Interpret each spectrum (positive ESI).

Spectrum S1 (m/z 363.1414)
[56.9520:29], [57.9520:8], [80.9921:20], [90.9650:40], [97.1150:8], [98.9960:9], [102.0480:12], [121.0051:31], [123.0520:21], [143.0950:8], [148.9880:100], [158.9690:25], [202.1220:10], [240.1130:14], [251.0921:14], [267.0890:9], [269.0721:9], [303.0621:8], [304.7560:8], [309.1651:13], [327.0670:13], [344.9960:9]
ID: Ion formula probably C17H24NaO7+. Much of the strong signal is not assigned to this ion. RT 9.4 min.

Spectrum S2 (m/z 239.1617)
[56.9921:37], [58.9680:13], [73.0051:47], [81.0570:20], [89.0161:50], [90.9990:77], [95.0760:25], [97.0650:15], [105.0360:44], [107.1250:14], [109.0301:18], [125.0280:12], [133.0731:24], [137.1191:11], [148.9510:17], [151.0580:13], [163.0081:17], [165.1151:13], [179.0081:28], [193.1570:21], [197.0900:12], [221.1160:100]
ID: No formula scored well. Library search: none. RT 9.4 min.

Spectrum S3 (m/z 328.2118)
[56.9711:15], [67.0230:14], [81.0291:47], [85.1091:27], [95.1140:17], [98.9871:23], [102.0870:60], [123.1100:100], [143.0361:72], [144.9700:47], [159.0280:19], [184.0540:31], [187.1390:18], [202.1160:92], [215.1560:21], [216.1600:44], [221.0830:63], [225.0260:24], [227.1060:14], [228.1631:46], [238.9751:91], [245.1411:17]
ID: Ion formula probably C17H30NO5+. Much of the strong signal is not assigned to this ion. RT 9.4 min.

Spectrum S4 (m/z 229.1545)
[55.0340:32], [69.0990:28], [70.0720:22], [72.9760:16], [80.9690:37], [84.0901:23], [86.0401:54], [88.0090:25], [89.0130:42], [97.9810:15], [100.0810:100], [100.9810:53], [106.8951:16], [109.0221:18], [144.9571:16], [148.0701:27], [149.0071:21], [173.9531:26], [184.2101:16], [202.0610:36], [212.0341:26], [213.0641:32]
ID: Ion formula probably C11H21N2O3+. A better scan would help confirm this. Much of the strong signal is not assigned to this ion. RT 9.4 min.

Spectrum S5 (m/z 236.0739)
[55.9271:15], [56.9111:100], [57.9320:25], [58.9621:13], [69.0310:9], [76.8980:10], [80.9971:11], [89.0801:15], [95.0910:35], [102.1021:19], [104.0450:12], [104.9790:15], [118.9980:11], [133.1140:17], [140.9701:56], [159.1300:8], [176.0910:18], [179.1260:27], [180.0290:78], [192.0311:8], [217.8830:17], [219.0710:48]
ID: No formula scored well. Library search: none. RT 9.4 min.

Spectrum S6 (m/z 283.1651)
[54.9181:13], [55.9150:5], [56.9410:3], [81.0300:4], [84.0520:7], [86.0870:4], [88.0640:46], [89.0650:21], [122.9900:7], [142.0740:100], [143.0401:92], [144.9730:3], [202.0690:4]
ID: Ion formula probably C14H23N2O4+. A better scan would help confirm this. RT 9.4 min.

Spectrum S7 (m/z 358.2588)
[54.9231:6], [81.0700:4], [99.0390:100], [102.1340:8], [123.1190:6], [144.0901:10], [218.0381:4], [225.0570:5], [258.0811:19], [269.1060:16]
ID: Ion formula probably C19H36NO5+. A better scan would help confirm this. Much of the strong signal is not assigned to this ion. RT 9.4 min.

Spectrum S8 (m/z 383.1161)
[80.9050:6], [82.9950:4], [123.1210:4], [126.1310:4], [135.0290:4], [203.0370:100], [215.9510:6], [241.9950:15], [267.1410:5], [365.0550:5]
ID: Formula candidates: C18H23O7S+ (score 0.09, explains 36%). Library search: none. RT 9.4 min.

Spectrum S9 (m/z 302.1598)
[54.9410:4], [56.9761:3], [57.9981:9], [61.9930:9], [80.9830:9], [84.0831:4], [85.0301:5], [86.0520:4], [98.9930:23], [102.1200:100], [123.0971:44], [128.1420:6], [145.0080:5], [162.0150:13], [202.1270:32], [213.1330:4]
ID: Ion formula C14H24NO6+; adduct and structure open. A better scan would help confirm this. Much of the strong signal is not assigned to this ion. RT 9.4 min.

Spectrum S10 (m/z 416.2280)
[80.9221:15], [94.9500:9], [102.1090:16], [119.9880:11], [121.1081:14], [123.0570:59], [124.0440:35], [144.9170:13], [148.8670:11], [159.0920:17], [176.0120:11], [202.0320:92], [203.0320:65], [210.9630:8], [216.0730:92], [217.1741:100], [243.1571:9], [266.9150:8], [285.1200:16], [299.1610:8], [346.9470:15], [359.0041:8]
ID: Ion formula C20H34NO8+; adduct and structure open. A better scan would help confirm this. Much of the strong signal is not assigned to this ion. RT 9.4 min.

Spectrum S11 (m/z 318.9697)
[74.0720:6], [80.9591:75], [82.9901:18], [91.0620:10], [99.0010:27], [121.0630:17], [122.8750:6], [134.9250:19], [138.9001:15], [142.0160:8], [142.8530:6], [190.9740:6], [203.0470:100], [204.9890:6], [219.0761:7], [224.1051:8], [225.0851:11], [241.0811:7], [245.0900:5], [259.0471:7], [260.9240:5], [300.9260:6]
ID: Likely inorganic or metal-containing ion. A better scan would help confirm this. RT 9.4 min.

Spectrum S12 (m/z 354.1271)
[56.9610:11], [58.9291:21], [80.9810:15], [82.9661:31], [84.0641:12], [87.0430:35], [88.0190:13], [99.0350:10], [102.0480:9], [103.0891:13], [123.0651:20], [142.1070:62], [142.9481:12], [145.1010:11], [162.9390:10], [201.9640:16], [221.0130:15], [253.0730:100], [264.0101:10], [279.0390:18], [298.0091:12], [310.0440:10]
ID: No formula scored well. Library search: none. RT 9.4 min.

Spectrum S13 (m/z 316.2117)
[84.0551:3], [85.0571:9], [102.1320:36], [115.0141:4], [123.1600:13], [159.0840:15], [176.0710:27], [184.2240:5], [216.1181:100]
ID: Ion formula C16H30NO5+; adduct and structure open. A better scan would help confirm this. Much of the strong signal is not assigned to this ion. RT 9.4 min.

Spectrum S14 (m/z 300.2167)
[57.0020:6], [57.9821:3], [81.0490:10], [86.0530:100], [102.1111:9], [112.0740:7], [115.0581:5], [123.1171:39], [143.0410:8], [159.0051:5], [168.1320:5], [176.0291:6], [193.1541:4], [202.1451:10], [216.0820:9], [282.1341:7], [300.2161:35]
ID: Ion formula C16H30NO4+; adduct and structure open. A better scan would help confirm this. Much of the strong signal is not assigned to this ion. RT 9.4 min.

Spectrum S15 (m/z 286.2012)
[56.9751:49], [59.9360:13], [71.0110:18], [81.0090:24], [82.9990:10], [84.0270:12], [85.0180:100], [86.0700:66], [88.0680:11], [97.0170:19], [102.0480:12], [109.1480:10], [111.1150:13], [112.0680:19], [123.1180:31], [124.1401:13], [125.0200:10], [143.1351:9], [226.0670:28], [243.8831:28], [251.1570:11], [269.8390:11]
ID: Ion formula probably C15H28NO4+. A better scan would help confirm this. Much of the strong signal is not assigned to this ion. RT 9.4 min.

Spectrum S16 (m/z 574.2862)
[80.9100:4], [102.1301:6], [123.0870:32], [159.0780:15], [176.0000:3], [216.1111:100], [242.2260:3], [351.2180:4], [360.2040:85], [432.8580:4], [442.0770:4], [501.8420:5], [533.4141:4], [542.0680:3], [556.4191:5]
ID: Ion formula probably C27H44NO12+. A better scan would help confirm this. RT 9.4 min.

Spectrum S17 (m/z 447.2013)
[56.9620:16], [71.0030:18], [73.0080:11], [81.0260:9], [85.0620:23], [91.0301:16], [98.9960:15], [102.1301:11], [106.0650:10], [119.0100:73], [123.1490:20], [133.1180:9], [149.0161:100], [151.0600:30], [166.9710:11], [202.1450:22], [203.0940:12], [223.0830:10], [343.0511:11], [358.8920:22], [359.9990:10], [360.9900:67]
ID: Ion formula probably C24H31O8+. A better scan would help confirm this. Much of the strong signal is not assigned to this ion. RT 9.4 min.

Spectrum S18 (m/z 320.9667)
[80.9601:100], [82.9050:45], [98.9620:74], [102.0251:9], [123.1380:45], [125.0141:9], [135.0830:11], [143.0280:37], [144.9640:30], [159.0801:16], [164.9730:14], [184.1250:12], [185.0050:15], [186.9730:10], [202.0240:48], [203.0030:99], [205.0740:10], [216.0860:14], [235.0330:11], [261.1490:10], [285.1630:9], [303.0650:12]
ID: Likely inorganic or metal-containing ion. A better scan would help confirm this. RT 9.4 min.

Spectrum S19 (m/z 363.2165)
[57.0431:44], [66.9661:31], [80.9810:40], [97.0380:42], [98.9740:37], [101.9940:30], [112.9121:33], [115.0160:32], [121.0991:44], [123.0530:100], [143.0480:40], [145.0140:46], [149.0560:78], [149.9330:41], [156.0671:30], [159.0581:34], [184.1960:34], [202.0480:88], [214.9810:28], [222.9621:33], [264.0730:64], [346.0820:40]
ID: Ion formula probably C21H31O5+. A better scan would help confirm this. Much of the strong signal is not assigned to this ion. RT 9.4 min.

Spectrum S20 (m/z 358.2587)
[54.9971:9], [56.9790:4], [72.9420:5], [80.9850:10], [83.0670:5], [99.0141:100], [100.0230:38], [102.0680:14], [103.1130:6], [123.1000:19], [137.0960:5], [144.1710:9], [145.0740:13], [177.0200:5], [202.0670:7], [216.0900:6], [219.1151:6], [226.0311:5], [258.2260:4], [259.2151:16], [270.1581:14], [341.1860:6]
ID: Ion formula probably C19H36NO5+. A better scan would help confirm this. Much of the strong signal is not assigned to this ion. RT 9.4 min.

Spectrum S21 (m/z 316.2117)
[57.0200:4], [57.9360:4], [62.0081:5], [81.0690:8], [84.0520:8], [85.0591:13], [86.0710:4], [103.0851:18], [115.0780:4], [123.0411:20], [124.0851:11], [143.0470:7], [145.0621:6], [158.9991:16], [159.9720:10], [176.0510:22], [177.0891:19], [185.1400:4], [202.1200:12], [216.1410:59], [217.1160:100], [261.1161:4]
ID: Ion formula probably C16H30NO5+. Much of the strong signal is not assigned to this ion. RT 9.5 min.

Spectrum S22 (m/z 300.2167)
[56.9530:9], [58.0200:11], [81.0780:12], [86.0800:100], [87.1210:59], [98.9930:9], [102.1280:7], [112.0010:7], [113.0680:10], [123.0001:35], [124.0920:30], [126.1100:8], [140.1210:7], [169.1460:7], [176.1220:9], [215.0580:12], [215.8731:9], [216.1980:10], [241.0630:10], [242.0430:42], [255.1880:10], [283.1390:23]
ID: Ion formula C16H30NO4+; adduct and structure open. A better scan would help confirm this. Much of the strong signal is not assigned to this ion. RT 9.5 min.

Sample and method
Species: Homo sapiens
MS platform: Orbitrap Eclipse
Sample: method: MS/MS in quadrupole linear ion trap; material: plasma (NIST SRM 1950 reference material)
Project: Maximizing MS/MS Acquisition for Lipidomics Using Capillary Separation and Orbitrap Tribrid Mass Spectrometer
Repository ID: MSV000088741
